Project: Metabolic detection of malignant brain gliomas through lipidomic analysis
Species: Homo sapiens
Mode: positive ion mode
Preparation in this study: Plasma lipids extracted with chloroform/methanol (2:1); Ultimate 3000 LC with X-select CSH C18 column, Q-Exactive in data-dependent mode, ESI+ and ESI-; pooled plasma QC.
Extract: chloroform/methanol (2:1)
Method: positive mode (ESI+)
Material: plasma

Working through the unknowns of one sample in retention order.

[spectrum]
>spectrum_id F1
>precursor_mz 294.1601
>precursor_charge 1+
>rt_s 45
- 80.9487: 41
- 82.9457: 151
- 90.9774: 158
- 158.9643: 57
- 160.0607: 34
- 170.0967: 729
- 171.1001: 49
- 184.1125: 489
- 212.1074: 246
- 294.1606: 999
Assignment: [M+H]+ of C18H19N3O, probably ondansetron, Cc1nccn1CC1CCc2c(c3ccccc3n2C)C1=O. Likely class: Indoles and derivatives. This scan alone may not settle the call. Estimated probability 0.72.
Fragment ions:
- 294.1606: C18H20N3O+ precursor
- 212.1074: C14H14NO+ (loss of C4H6N2)
- 184.1125: C13H14N+ (loss of C5H6N2O)
- 170.0967: C12H12N+ (loss of C6H8N2O)
Candidates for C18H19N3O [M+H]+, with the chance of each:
- ondansetron, Cc1nccn1CC1CCc2c(c3ccccc3n2C)C1=O (0.72)
- something else (0.28)

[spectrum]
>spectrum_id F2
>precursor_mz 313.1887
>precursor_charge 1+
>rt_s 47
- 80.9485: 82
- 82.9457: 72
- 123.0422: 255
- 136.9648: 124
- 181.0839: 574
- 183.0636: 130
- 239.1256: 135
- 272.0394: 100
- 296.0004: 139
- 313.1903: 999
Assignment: Tentative composition C17H26N2NaO2+. This ion alone may not settle the call.

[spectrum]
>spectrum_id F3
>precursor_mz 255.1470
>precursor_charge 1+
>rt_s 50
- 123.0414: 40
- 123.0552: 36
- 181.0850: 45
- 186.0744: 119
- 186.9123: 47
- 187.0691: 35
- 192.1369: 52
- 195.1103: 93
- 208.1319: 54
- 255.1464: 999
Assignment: Not annotated.

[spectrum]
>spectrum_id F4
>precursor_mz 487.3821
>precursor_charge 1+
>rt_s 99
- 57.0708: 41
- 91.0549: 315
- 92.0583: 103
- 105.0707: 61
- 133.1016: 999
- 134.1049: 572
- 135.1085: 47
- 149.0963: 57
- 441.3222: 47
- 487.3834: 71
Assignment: C27H52NO6+; most likely C27H48O6 as [M+NH4]+. No structure assigned. The selected precursor is its M+1 isotope peak. Estimated probability 0.76.

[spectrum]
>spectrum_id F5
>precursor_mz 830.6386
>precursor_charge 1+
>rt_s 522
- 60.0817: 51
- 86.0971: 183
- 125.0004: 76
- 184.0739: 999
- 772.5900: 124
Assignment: By mass alone: 86.0971 C5H12N+, 60.0817 C3H10N+.

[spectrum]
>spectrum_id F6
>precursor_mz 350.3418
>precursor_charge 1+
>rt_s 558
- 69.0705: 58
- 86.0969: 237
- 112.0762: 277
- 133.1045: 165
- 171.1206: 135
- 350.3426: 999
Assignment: C23H44NO+; most likely C23H43NO as [M+H]+. No structure assigned. Likely class: Piperidines. Estimated probability 0.89.
Fragment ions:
- 350.3426: C23H44NO+ precursor
- 112.0762: C6H10NO+
- 86.0969: C5H12N+
- 69.0705: C5H9+
